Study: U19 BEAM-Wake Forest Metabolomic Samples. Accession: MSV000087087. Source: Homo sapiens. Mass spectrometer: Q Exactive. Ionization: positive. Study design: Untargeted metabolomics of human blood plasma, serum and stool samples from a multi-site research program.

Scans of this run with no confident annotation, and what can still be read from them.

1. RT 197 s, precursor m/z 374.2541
81.0701|98 C6H9+
95.0492|104 C6H7O+
95.0855|118 C7H11+
99.0441|234 C5H7O2+
107.0857|173 C8H11+
109.0649|115 C7H9O+
123.0806|150 C8H11O+
125.0964|207 C8H13O+
135.0807|99 C9H11O+
137.0965|98 C9H13O+
143.1070|127 C8H15O2+
144.0812|121
145.0763|435
146.0603|263
153.0912|205 C9H13O2+
155.1067|147 C9H15O2+
188.0710|1000 C11H10NO2+
211.1332|600 C12H19O3+
275.2009|139 C18H27O2+ (CH9NO4 lost)
293.2109|147 C18H29O3+ (CH7NO3 lost)
321.1696|97
339.1803|107
Assignment: The ion is C19H36NO6+. A better scan would help confirm this. Confidence 0.92.

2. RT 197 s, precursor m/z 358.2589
74.0603|404 C3H8NO+
93.0699|386 C7H9+
95.0491|466 C6H7O+
95.0856|401 C7H11+
99.0441|1000 C5H7O2+
101.0598|481 C5H9O2+
107.0856|502 C8H11+
109.0649|508 C7H9O+
111.0806|505 C7H11O+
119.0857|362 C9H11+
123.0806|534 C8H11O+
125.0964|562 C8H13O+
137.0965|388 C9H13O+
143.1068|397 C8H15O2+
153.0910|556 C9H13O2+
183.1019|508 C10H15O3+
289.1800|484
291.1955|473 C18H27O3+ (CH9NO2 lost)
307.1905|899
309.2063|494 C18H29O4+ (CH7NO lost)
325.1645|584
325.2009|456
Assignment: Best ion formula, uncertain: C19H36NO5+. Confidence 0.82.

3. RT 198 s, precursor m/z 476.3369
70.0654|444 C4H8N+
71.0495|202 C4H7O+
81.0701|190 C6H9+
89.0598|626
93.0700|191 C7H9+
95.0492|163 C6H7O+
95.0856|276 C7H11+
99.0442|258 C5H7O2+
107.0856|280 C8H11+
109.0650|215 C7H9O+
112.1122|654 C7H14N+
123.0807|271 C8H11O+
125.0964|374 C8H13O+
131.0858|155 C10H11+
133.0862|377
145.1013|168 C11H13+
147.1171|155 C11H15+
149.0964|158 C10H13O+
153.0913|208 C9H13O2+
360.2538|184 C22H34NO3+
434.2902|484 C25H40NO5+ (C3H6 lost)
476.3376|1000 C28H46NO5+ precursor
Assignment: Best ion formula, uncertain: C28H46NO5+. Confidence 0.83.
